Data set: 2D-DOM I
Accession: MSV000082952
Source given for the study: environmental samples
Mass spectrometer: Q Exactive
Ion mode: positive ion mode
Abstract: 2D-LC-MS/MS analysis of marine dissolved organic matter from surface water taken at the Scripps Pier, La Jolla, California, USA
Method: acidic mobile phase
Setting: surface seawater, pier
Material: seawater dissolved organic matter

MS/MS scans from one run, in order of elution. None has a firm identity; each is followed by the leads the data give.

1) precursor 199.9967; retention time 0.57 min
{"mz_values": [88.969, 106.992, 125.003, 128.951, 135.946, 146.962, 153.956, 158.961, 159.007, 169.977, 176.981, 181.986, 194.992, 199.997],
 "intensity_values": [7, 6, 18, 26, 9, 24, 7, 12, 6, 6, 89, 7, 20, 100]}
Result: Reads as inorganic or metal-containing ion. (p = 0.80)

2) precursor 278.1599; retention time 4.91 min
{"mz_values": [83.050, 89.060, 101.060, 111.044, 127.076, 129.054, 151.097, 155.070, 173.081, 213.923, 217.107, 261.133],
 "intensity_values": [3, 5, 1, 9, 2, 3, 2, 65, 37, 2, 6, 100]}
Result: [M+NH4]+ of C12H20O6; best candidate, uncertain: 1,4,7,10-tetraoxacyclohexadecane-11,16-dione, O=C1CCCCC(=O)OCCOCCOCCO1. (p = 0.61).
Assigned peaks: 261.133 C12H21O6+ | 217.107 C10H17O5+ | 173.081 C8H13O4+ | 111.044 C6H7O2+ | 89.060 C4H9O2+
Possible structures for C12H20O6 [M+NH4]+ (probability): 61% 1,4,7,10-tetraoxacyclohexadecane-11,16-dione, O=C1CCCCC(=O)OCCOCCOCCO1 | 39% other

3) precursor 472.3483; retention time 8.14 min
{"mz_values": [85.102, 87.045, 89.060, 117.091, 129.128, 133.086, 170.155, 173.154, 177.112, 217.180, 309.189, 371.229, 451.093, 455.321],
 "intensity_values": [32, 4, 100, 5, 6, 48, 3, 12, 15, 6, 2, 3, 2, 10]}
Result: [M+NH4]+ of C22H46O9; best candidate, uncertain: CCCCCCOCCOCCOCCOCCOCCOCCOCCOCCO. (p = 0.59).
Assigned peaks: 217.180 C12H25O3+ | 177.112 C8H17O4+ | 173.154 C10H21O2+ | 133.086 C6H13O3+ | 129.128 C8H17O+ | 117.091 C6H13O2+ | 89.060 C4H9O2+ | 85.102 C6H13+
Possible structures for C22H46O9 [M+NH4]+ (probability): 59% CCCCCCOCCOCCOCCOCCOCCOCCOCCOCCO | 8% CCC(C)CCOCCOCCOCCOCCOCCOCCOCCOCCO | 33% other

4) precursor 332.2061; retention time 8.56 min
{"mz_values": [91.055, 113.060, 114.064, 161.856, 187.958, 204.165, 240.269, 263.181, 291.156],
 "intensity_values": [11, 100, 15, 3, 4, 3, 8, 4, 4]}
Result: By mass alone: 113.060 C6H9O2+, 91.055 C7H7+. Formula candidates: C16H30NO6+ 0.15. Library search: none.

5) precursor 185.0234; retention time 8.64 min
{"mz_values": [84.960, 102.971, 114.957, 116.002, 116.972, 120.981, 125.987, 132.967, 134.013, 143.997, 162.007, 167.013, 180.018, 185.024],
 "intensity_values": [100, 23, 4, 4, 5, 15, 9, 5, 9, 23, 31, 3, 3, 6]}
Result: Likely calcium adduct ion: CaC5H9N2O3+. (p = 0.93)

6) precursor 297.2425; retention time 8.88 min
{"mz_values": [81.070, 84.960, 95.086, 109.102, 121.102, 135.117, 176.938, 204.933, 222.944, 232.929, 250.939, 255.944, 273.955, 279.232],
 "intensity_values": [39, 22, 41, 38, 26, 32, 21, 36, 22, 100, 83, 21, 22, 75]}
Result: Composition C18H33O3+; not identified further.

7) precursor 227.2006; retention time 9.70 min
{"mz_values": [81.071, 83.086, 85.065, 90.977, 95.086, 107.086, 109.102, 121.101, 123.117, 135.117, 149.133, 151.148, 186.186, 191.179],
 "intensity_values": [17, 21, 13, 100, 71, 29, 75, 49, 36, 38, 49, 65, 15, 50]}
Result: Ion C14H27O2+, likely [M+H]+ of C14H26O2; structure open. (p = 0.96).
Assigned peaks: 191.179 C14H23+ | 151.148 C11H19+ | 149.133 C11H17+ | 123.117 C9H15+ | 121.101 C9H13+ | 109.102 C8H13+ | 107.086 C8H11+ | 95.086 C7H11+ | 85.065 C5H9O+ | 83.086 C6H11+ | 81.071 C6H9+

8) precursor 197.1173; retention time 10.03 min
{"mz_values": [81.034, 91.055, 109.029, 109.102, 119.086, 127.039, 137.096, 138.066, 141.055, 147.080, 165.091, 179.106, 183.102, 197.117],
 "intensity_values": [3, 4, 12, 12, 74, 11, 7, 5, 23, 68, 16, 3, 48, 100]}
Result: Ion C11H17O3+, likely [M+H]+ of C11H16O3; structure open. (p = 0.86).
Assigned peaks: 197.117 C11H17O3+ (precursor) | 183.102 C10H15O3+ | 165.091 C10H13O2+ | 147.080 C10H11O+ | 141.055 C7H9O3+ | 137.096 C9H13O+ | 127.039 C6H7O3+ | 119.086 C9H11+ | 109.102 C8H13+ | 109.029 C6H5O2+ | 91.055 C7H7+

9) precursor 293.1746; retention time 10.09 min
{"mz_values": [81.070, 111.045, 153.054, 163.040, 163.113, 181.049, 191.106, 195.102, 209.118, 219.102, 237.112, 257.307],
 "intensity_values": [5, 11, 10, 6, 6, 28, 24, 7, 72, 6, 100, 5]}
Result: Ion C17H25O4+, likely [M+H]+ of C17H24O4; structure open. (p = 0.83).
Assigned peaks: 237.112 C13H17O4+ | 219.102 C13H15O3+ | 209.118 C12H17O3+ | 195.102 C11H15O3+ | 163.113 C11H15O+ | 163.040 C9H7O3+ | 153.054 C8H9O3+ | 111.045 C6H7O2+ | 81.070 C6H9+

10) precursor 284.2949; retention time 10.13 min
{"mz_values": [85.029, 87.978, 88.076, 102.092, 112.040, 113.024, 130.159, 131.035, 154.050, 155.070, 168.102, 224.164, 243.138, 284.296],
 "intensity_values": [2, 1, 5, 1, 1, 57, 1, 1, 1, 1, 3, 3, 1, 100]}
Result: Best ion formula, uncertain: C18H38NO+.

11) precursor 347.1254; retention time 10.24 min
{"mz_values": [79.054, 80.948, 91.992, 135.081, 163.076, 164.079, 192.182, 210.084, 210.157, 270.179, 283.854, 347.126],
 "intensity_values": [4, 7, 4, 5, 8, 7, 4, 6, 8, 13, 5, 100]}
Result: Composition C20H20NaO4+; not identified further. Another ion of the same compound would help confirm this.

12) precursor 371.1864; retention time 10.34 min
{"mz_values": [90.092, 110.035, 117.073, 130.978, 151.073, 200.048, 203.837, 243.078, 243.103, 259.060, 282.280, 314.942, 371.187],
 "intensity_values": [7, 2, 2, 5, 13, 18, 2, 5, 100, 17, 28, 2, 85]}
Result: By mass alone: 90.092 C4H12NO+. Formula candidates: C22H27O5+ 0.22. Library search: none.

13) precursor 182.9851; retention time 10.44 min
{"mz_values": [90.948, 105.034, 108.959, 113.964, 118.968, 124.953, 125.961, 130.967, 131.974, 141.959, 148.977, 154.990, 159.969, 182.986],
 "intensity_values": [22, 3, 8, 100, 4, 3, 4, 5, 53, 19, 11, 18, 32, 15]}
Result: Reads as inorganic or metal-containing ion. (p = 0.80)

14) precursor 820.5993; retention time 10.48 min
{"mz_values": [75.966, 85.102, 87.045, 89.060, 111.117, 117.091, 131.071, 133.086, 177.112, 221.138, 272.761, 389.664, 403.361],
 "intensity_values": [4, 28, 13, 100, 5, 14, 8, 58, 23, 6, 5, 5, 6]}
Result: [M+NH4]+ of C40H82O15; a weak lead is CCCCCCCCCCCCOCCOCCOCCOCCOCCOCCOCCOCCOCCOCCOCCOCCOCCOCCO or something close to it. (p = 0.55).
Assigned peaks: 221.138 C10H21O5+ | 177.112 C8H17O4+ | 133.086 C6H13O3+ | 131.071 C6H11O3+ | 117.091 C6H13O2+ | 111.117 C8H15+ | 89.060 C4H9O2+ | 87.045 C4H7O2+ | 85.102 C6H13+
Possible structures for C40H82O15 [M+NH4]+ (probability): 55% CCCCCCCCCCCCOCCOCCOCCOCCOCCOCCOCCOCCOCCOCCOCCOCCOCCOCCO | 45% other

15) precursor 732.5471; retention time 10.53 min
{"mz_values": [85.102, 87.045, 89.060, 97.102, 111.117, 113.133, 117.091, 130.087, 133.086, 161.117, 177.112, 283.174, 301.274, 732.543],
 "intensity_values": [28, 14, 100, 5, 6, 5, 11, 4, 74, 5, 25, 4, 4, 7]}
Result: [M+NH4]+ of C36H74O13; a weak lead is CCCCCCCCCCCCOCCOCCOCCOCCOCCOCCOCCOCCOCCOCCOCCOCCO or something close to it. (p = 0.55).
Assigned peaks: 732.543 C36H78NO13+ (precursor) | 177.112 C8H17O4+ | 161.117 C8H17O3+ | 133.086 C6H13O3+ | 117.091 C6H13O2+ | 113.133 C8H17+ | 111.117 C8H15+ | 97.102 C7H13+ | 89.060 C4H9O2+ | 87.045 C4H7O2+ | 85.102 C6H13+
Possible structures for C36H74O13 [M+NH4]+ (probability): 55% CCCCCCCCCCCCOCCOCCOCCOCCOCCOCCOCCOCCOCCOCCOCCOCCO | 45% other

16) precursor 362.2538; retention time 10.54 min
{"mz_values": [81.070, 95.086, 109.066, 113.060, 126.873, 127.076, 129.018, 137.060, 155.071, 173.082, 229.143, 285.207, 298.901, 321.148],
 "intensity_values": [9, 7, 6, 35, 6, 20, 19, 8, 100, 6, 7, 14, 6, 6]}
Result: Best ion formula, uncertain: C18H36NO6+. (p = 0.87).
Assigned peaks: 285.207 C16H29O4+ | 173.082 C8H13O4+ | 155.071 C8H11O3+ | 137.060 C8H9O2+ | 129.018 C5H5O4+ | 127.076 C7H11O2+ | 113.060 C6H9O2+ | 109.066 C7H9O+ | 95.086 C7H11+ | 81.070 C6H9+

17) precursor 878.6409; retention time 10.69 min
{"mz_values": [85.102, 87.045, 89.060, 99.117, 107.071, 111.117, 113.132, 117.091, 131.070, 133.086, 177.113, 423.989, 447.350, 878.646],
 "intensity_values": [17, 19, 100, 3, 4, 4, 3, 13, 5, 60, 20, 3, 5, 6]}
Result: [M+NH4]+ of C43H88O16; a weak lead is CCCCCCCCCCCCCOCCOCCOCCOCCOCCOCCOCCOCCOCCOCCOCCOCCOCCOCCOCCO or something close to it. (p = 0.52).
Assigned peaks: 878.646 C43H92NO16+ (precursor) | 447.350 C28H47O4+ | 177.113 C8H17O4+ | 133.086 C6H13O3+ | 131.070 C6H11O3+ | 117.091 C6H13O2+ | 111.117 C8H15+ | 89.060 C4H9O2+ | 87.045 C4H7O2+ | 85.102 C6H13+
Possible structures for C43H88O16 [M+NH4]+ (probability): 14% CCCCCCCCCCCCCOCCOCCOCCOCCOCCOCCOCCOCCOCCOCCOCCOCCOCCOCCOCCO | 86% other

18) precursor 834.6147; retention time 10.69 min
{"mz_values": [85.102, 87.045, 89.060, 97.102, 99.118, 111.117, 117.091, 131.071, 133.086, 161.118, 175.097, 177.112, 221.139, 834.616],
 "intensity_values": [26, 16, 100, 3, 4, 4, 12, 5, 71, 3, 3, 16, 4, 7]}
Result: [M+NH4]+ of C41H84O15; a weak lead is CCCCCCCCCCCCCOCCOCCOCCOCCOCCOCCOCCOCCOCCOCCOCCOCCOCCOCCO or something close to it. (p = 0.51).
Assigned peaks: 834.616 C41H88NO15+ (precursor) | 221.139 C10H21O5+ | 177.112 C8H17O4+ | 133.086 C6H13O3+ | 131.071 C6H11O3+ | 117.091 C6H13O2+ | 111.117 C8H15+ | 89.060 C4H9O2+ | 87.045 C4H7O2+ | 85.102 C6H13+
Possible structures for C41H84O15 [M+NH4]+ (probability): 37% CCCCCCCCCCCCCOCCOCCOCCOCCOCCOCCOCCOCCOCCOCCOCCOCCOCCOCCO | 5% CC(C)CCCCCCCCCCOCCOCCOCCOCCOCCOCCOCCOCCOCCOCCOCCOCCOCCOCCO | 58% other

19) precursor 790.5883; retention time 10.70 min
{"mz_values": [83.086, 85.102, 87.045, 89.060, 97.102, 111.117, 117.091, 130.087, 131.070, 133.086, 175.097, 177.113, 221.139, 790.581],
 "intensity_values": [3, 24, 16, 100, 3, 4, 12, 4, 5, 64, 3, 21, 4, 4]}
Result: Ion C39H84NO14+, likely [M+NH4]+ of C39H80O14; structure open. (p = 0.84).
Assigned peaks: 177.113 C8H17O4+ | 133.086 C6H13O3+ | 131.070 C6H11O3+ | 117.091 C6H13O2+ | 111.117 C8H15+ | 89.060 C4H9O2+ | 87.045 C4H7O2+ | 85.102 C6H13+
Possible structures for C39H80O14 [M+NH4]+ (probability): 45% CCCCCCCCCCCCCOCCOCCOCCOCCOCCOCCOCCOCCOCCOCCOCCOCCOCCO | 5% CC(C)CCCCCCCCCCOCCOCCOCCOCCOCCOCCOCCOCCOCCOCCOCCOCCOCCO | 50% other

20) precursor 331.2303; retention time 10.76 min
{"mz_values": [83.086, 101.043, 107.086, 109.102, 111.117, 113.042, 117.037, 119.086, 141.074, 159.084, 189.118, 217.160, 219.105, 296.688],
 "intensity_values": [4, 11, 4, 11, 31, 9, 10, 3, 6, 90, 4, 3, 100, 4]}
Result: Formula candidates: C18H35O3S+ 0.87. Assuming C18H35O3S+: assigned ions: 219.105 C10H19O3S+, 159.084 C8H15OS+, 141.074 C8H13S+, 117.037 C5H9OS+, 113.042 C6H9S+, 111.117 C8H15+, 109.102 C8H13+, 107.086 C8H11+, 101.043 C5H9S+. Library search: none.

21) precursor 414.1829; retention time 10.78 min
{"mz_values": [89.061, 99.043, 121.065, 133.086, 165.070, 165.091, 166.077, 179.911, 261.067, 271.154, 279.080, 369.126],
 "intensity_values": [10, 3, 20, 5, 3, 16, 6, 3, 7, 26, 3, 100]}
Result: Mass differences fit C2H7N to 369.126. By mass alone: 121.065 C8H9O+. No confident formula. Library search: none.

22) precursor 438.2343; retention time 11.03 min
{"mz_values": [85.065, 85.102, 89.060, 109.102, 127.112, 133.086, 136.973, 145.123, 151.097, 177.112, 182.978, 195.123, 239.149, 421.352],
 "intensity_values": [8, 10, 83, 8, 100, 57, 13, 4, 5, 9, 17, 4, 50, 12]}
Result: By mass alone: 133.086 C6H13O3+, 127.112 C8H15O+, 109.102 C8H13+, 89.060 C4H9O2+, 85.102 C6H13+, 85.065 C5H9O+. Possible markers: 133.086 (polyethylene glycol unit), 89.060 (polyethylene glycol unit). Formula candidates: C19H36NO10+ 0.16. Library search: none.

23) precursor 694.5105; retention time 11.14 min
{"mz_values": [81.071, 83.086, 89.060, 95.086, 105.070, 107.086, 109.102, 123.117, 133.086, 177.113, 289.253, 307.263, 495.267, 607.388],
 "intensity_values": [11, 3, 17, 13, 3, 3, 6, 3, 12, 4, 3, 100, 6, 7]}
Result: Ion C36H72NO11+, likely [M+NH4]+ of C36H68O11; structure open.

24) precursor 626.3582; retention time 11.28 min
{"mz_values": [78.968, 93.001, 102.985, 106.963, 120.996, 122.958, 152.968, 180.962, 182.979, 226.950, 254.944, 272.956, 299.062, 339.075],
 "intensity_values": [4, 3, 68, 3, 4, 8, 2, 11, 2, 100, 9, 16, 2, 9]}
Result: Best ion formula, uncertain: C30H60NO6S3+. Much of the strong signal is not assigned to this ion.

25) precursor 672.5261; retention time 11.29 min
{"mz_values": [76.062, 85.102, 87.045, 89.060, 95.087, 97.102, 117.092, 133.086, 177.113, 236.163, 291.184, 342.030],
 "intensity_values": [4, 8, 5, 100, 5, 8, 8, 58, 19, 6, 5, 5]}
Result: Ion C34H74NO11+, likely [M+NH4]+ of C34H70O11; structure open. (p = 0.88).
Assigned peaks: 177.113 C8H17O4+ | 133.086 C6H13O3+ | 117.092 C6H13O2+ | 97.102 C7H13+ | 95.087 C7H11+ | 89.060 C4H9O2+ | 87.045 C4H7O2+ | 85.102 C6H13+
Possible structures for C34H70O11 [M+NH4]+ (probability): 28% CCCCCCCCCCCCCCOCCOCCOCCOCCOCCOCCOCCOCCOCCOCCO | 5% CCCCCCCCCCCCC(C)OCCOCCOCCOCCOCCOCCOCCOCCOCCOCCO (in silico) | 67% other

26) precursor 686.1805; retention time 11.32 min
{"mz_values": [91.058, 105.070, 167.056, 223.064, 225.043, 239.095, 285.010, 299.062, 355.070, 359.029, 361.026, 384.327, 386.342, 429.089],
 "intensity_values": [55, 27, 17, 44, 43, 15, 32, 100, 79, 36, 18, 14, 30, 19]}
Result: Reads as siloxane background ion. (p = 0.95)

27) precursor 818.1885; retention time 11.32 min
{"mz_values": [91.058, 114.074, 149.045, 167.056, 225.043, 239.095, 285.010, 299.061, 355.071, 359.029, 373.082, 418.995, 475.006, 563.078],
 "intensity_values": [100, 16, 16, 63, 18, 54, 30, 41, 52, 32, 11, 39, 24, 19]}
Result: Reads as siloxane background ion. (p = 0.95)

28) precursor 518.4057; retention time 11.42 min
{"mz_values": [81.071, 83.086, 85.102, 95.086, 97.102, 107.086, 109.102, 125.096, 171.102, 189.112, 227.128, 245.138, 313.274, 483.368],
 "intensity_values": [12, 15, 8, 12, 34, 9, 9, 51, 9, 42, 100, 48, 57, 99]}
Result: Best ion formula, uncertain: C28H56NO7+.
Assigned peaks: 483.368 C28H51O6+ | 245.138 C12H21O5+ | 227.128 C12H19O4+ | 189.112 C9H17O4+ | 171.102 C9H15O3+ | 125.096 C8H13O+ | 109.102 C8H13+ | 107.086 C8H11+ | 97.102 C7H13+ | 95.086 C7H11+ | 85.102 C6H13+ | 83.086 C6H11+ | 81.071 C6H9+

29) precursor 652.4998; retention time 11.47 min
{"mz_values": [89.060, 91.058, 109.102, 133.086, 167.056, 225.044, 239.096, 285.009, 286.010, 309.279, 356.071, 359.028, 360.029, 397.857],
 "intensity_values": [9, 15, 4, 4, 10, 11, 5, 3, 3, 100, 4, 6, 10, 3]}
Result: Best ion formula, uncertain: C34H70NO10+. (p = 0.51).
Assigned peaks: 309.279 C20H37O2+ | 167.056 C5H11O6+
